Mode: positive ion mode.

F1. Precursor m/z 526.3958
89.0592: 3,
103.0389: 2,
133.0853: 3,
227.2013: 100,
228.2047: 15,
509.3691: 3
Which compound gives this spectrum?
Likely CCCCCCCCCCCC(=O)OCCOCCOCCOCCOCCOCCOCCO or a close isomer (C26H52O9, [M+NH4]+). Likely class: Fatty Acyls. (p = 0.73). Retention time: 4.6 min.
Chance of each structure for C26H52O9 [M+NH4]+: CCCCCCCCCCCC(=O)OCCOCCOCCOCCOCCOCCOCCO 0.73; none of these 0.27

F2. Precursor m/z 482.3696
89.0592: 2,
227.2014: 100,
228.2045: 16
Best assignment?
Likely CCCCCCCCCCCC(=O)OCCOCCOCCOCCOCCOCCO or a close isomer (C24H48O8, [M+NH4]+). Likely class: Fatty Acyls. (p = 0.77). Retention time: 4.6 min.
Chance of each structure for C24H48O8 [M+NH4]+: CCCCCCCCCCCC(=O)OCCOCCOCCOCCOCCOCCO 0.77; none of these 0.23

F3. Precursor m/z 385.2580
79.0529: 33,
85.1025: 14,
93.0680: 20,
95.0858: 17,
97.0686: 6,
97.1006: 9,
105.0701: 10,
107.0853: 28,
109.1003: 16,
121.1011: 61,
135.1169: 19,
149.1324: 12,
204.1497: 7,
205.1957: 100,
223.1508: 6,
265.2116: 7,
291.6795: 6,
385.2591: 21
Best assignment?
Losses from the precursor: C6H12O6 to 205.1957. Likely formula C21H36O6 ([M+H]+, ion C21H37O6+). (p = 0.80). Retention time: 4.9 min.

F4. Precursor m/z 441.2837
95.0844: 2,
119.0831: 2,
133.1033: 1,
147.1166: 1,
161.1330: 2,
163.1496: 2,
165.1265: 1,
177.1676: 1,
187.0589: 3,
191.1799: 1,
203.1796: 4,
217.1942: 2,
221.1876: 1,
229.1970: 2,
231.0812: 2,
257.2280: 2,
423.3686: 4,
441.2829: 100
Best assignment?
Small ions: 161.1330 C12H17+, 147.1166 C11H15+. Retention time: 5.4 min.

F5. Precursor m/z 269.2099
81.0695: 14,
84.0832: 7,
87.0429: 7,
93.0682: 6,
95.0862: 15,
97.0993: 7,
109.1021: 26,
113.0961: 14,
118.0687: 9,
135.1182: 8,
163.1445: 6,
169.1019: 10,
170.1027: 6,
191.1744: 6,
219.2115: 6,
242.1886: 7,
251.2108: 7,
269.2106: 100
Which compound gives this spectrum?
Best ion formula, uncertain: C16H29O3+. A better scan would help confirm this. Retention time: 4.3 min.

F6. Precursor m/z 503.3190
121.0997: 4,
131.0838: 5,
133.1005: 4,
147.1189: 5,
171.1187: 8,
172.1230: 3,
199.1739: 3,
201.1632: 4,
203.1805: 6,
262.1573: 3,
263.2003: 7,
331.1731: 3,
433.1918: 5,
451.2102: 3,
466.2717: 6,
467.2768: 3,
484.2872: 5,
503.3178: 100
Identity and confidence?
Small ions: 133.1005 C10H13+. Retention time: 3.9 min.

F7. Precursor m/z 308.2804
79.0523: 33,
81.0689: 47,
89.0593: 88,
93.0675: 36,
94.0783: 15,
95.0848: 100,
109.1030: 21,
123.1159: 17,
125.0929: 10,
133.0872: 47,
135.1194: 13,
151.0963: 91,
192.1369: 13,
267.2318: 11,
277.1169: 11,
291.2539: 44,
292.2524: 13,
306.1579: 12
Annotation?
Losses from the precursor: NH3 to 291.2539. Best ion formula, uncertain: C16H38NO4+. Another ion of the same compound would help confirm this. (p = 0.71). Retention time: 4.3 min.

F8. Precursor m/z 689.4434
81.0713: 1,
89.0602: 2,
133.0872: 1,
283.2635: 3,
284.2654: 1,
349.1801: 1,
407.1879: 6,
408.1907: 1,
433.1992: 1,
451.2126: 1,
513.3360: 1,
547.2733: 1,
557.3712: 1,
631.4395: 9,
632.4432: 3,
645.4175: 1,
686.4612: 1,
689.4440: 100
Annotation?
Likely CCCCCCCCCCCCCCCC(=O)OCCOCCOCCOCCOCCOCCOCCOCCOCC(=O)O or a close isomer (C34H66O12, [M+Na]+). (p = 0.71). Retention time: 5.7 min.
Chance of each structure for C34H66O12 [M+Na]+: CCCCCCCCCCCCCCCC(=O)OCCOCCOCCOCCOCCOCCOCCOCCOCC(=O)O 0.71; none of these 0.29

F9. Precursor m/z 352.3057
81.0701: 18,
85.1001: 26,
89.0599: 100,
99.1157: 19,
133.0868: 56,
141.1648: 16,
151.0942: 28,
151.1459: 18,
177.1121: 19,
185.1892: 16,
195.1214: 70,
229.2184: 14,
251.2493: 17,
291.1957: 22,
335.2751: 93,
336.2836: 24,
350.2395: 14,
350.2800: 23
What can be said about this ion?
Best ion formula, uncertain: C18H42NO5+. Retention time: 4.2 min.

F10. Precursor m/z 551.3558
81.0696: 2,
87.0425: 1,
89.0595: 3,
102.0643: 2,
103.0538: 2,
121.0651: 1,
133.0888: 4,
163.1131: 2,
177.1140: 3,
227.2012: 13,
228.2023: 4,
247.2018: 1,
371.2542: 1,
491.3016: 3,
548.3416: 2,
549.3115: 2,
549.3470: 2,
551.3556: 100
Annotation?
Best ion formula, uncertain: C31H51O8+. A better scan would help confirm this. (p = 0.71). Retention time: 4.7 min.

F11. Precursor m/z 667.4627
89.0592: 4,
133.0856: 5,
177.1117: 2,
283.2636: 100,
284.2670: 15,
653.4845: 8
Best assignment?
Tentatively CCCCCCCCCCCCCCCC(=O)OCCOCCOCCOCCOCCOCCOCCOCCOCC(=O)O or a related isomer (C34H66O12, [M+H]+). (p = 0.52). Retention time: 5.7 min.
Chance of each structure for C34H66O12 [M+H]+: CCCCCCCCCCCCCCCC(=O)OCCOCCOCCOCCOCCOCCOCCOCCOCC(=O)O 0.52; CCCCCCCCCCCCCCCC(=O)OCCOC(=O)COCCOCCOCCOCCOCCOCCOCCO (in silico) 0.03; none of these 0.45

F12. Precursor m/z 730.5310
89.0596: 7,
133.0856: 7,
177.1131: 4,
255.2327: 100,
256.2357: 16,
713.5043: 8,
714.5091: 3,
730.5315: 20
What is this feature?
Likely CCCCCCCCCCCCCC(=O)OCCOCCOCCOCCOCCOCCOCCOCCOCCOCCOCCO or a close isomer (C36H72O13, [M+NH4]+). Likely class: Fatty Acyls. (p = 0.73). Retention time: 5.0 min.
Chance of each structure for C36H72O13 [M+NH4]+: CCCCCCCCCCCCCC(=O)OCCOCCOCCOCCOCCOCCOCCOCCOCCOCCOCCO 0.73; none of these 0.27

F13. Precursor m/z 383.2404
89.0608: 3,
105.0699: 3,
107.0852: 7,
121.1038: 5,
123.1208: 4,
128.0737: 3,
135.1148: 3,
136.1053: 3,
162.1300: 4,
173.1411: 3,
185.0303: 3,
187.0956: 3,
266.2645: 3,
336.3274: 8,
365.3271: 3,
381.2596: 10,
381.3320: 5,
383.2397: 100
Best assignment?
Ion formula C19H36NaO6+; adduct and structure open. Another ion of the same compound would help confirm this. Retention time: 5.4 min.

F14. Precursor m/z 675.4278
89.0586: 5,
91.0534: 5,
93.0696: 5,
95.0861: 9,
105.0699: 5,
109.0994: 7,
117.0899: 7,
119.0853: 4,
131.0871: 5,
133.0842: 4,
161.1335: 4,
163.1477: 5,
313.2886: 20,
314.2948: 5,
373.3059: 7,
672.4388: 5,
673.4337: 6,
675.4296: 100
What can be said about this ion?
Small ions: 163.1477 C12H19+, 105.0699 C8H9+, 95.0861 C7H11+, 93.0696 C7H9+, 89.0586 C4H9O2+. Commonly read as 89.0586 (polyethylene glycol unit), though other structures fit. Retention time: 5.5 min.

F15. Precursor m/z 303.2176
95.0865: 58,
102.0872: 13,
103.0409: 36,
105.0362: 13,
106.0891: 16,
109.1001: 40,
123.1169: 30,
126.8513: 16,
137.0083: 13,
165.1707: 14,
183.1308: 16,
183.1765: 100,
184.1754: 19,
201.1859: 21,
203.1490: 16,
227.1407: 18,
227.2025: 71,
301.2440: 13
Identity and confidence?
Ion formula C16H31O5+; adduct and structure open. A better scan would help confirm this. Retention time: 4.8 min.

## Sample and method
Sample origin: Homo sapiens
Acquired on: maXis
Sample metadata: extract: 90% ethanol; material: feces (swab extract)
Study: AMG 500 09202016
Repository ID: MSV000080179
